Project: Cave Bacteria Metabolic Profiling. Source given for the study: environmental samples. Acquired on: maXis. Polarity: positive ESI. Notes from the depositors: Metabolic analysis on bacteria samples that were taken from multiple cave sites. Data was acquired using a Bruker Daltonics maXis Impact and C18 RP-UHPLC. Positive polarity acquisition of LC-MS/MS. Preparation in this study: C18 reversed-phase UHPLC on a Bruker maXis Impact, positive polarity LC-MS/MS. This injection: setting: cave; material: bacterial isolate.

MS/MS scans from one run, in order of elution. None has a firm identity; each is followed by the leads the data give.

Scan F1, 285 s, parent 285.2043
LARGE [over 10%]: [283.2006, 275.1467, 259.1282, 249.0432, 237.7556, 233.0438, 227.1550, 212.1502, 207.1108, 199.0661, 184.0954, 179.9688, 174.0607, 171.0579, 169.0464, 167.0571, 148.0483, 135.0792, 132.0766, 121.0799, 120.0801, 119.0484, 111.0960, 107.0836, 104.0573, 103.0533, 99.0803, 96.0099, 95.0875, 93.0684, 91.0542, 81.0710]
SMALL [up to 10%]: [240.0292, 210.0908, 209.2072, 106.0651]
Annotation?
By mass alone: 81.0710 C6H9+.

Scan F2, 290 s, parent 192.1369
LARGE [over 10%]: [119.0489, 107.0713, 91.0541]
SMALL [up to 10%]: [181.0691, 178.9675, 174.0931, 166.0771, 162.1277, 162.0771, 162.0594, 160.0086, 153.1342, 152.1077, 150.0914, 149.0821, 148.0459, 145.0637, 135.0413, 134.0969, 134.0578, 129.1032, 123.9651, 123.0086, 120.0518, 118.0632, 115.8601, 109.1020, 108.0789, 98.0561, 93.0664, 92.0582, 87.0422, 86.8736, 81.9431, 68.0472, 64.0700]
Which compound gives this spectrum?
C12H18NO+; most likely C12H17NO as [M+H]+. No structure assigned. Confidence 0.79.
Peak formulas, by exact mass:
m/z 91.0541 C7H7+
m/z 109.1020 C8H13+ (loss of C4H5NO)
m/z 119.0489 C8H7O+ (loss of C4H11N)
m/z 134.0969 C9H12N+ (loss of C3H6O)
m/z 150.0914 C9H12NO+ (loss of C3H6)
m/z 152.1077 C9H14NO+ (loss of C3H4)
m/z 162.1277 C11H16N+ (loss of CH2O)
Structure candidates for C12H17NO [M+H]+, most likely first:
26% DEET, CCN(CC)C(=O)c1cccc(C)c1
74% none of these

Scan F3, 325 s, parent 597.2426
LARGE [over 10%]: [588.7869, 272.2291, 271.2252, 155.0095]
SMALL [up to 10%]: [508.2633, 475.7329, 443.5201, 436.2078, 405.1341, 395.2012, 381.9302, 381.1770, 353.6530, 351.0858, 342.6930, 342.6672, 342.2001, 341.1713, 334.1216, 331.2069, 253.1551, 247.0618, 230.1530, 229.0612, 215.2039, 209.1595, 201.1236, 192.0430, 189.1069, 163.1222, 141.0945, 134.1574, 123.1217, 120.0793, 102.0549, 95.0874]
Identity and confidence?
By mass alone: 102.0549 C4H8NO2+, 95.0874 C7H11+.

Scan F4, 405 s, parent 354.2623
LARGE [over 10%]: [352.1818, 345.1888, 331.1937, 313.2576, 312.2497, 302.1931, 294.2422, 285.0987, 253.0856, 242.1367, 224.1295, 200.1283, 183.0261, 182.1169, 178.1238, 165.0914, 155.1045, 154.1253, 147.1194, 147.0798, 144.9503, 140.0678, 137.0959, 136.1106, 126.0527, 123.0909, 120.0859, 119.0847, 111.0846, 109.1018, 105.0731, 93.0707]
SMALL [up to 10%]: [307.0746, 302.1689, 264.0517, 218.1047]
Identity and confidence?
Tentative composition C20H36NO4+. Confidence 0.88.
Peak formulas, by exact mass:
m/z 93.0707 C7H9+
m/z 109.1018 C8H13+
m/z 119.0847 C9H11+
m/z 136.1106 C9H14N+
m/z 137.0959 C9H13O+
m/z 147.0798 C10H11O+
m/z 165.0914 C10H13O2+
m/z 178.1238 C11H16NO+
m/z 182.1169 C10H16NO2+
m/z 200.1283 C10H18NO3+
m/z 224.1295 C12H18NO3+
m/z 242.1367 C12H20NO4+
m/z 294.2422 C18H32NO2+ (loss of C2H4O2)

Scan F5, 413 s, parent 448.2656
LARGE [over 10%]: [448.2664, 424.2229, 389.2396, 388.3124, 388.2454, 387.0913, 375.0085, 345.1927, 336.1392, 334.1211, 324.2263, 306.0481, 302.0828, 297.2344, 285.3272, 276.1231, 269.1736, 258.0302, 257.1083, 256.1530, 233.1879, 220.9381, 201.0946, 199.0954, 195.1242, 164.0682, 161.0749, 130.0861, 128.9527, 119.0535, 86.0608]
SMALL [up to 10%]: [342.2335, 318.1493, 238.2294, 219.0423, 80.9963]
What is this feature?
Precursor loses C2H4O2 to 388.2454. By mass alone: 86.0608 C4H8NO+.

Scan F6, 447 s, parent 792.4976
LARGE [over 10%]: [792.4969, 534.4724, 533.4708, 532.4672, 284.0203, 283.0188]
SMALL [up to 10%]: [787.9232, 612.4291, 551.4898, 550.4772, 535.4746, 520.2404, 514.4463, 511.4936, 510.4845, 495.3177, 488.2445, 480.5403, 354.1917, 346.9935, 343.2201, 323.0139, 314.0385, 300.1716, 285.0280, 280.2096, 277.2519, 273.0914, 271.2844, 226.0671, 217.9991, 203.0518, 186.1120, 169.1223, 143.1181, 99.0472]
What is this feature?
Probably PI-Cer 32:0;O3, C38H76NO12P, as [M+Na]+. Confidence 0.82.
Peak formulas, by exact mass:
m/z 203.0518 C6H12NaO6+
m/z 792.4969 C38H76NNaO12P+ precursor

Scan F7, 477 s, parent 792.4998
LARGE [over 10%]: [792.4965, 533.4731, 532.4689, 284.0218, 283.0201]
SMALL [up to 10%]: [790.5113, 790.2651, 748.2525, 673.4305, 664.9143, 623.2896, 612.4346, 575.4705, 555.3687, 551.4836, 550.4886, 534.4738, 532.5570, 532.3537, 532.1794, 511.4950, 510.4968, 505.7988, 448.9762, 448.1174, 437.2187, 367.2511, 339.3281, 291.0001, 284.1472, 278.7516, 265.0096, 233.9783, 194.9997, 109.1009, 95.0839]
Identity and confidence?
Probably PI-Cer 32:0;O3, C38H76NO12P, as [M+Na]+. Confidence 0.81.
Peak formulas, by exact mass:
m/z 109.1009 C8H13+
m/z 510.4968 C34H65NNa+
m/z 612.4346 C32H64NNaO6P+
m/z 792.4965 C38H76NNaO12P+ precursor

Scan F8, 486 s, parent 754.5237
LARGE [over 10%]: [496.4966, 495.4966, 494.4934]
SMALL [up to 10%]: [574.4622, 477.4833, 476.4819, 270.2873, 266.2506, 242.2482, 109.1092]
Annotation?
C38H77NO11P+; most likely C38H76NO11P as [M+H]+. No structure assigned. Class: Sphingolipids. Confidence 0.82.
Peak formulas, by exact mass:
m/z 494.4934 C32H64NO2+

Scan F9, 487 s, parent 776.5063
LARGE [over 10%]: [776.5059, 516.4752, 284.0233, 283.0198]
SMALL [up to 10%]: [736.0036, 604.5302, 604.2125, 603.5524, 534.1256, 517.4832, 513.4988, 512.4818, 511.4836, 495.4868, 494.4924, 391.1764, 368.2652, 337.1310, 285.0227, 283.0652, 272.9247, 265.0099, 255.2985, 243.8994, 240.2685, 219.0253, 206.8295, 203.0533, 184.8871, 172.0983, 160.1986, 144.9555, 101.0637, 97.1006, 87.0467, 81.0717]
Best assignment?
Probably PI-Cer 32:0;O2, C38H76NO11P, as [M+Na]+. Another ion of the same compound would help confirm this. Confidence 0.76.
Peak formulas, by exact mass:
m/z 494.4924 C32H64NO2+
m/z 776.5059 C38H76NNaO11P+ precursor

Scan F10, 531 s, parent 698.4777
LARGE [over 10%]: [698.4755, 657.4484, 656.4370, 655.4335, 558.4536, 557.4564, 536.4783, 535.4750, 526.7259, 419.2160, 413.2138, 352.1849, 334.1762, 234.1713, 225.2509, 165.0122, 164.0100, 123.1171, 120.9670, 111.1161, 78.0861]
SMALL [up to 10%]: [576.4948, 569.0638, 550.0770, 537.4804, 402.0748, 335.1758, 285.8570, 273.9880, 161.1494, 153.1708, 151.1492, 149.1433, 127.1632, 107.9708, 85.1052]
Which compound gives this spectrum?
A weak lead: PE 31:1, C36H70NO8P, [M+Na]+. Confidence 0.58.
Peak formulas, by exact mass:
m/z 111.1161 C8H15+
m/z 120.9670 C2H2O4P+
m/z 123.1171 C9H15+
m/z 151.1492 C11H19+
m/z 234.1713 C11H24NO4+
m/z 557.4564 C34H62NaO4+
m/z 655.4335 C34H65NaO8P+ (loss of C2H5N)
m/z 698.4755 C36H70NNaO8P+ precursor

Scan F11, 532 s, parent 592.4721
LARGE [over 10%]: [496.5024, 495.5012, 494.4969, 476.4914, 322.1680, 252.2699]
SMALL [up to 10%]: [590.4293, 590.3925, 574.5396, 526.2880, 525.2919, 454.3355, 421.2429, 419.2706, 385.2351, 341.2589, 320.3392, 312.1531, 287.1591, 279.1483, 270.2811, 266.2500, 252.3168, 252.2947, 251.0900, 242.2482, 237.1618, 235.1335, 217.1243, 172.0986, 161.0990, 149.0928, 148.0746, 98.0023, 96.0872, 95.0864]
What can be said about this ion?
A weak lead: CerP 32:0;O2, C32H66NO6P, [M+H]+. Confidence 0.58.
Peak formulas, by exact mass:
m/z 95.0864 C7H11+
m/z 148.0746 C9H10NO+
m/z 172.0986 C8H14NO3+
m/z 217.1243 C14H17O2+
m/z 235.1335 C14H19O3+
m/z 242.2482 C15H32NO+
m/z 252.2699 C17H34N+
m/z 266.2500 C17H32NO+
m/z 270.2811 C17H36NO+
m/z 494.4969 C32H64NO2+ (loss of H3PO4)

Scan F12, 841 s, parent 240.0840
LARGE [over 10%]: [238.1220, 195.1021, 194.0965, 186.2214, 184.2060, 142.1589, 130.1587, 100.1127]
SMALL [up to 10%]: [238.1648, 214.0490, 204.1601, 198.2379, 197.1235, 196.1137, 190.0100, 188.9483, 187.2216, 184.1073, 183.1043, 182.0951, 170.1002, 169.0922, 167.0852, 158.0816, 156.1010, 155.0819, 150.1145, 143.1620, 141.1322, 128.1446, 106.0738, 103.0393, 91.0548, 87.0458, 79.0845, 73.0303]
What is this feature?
By mass alone: 100.1127 C6H14N+, 87.0458 C4H7O2+.
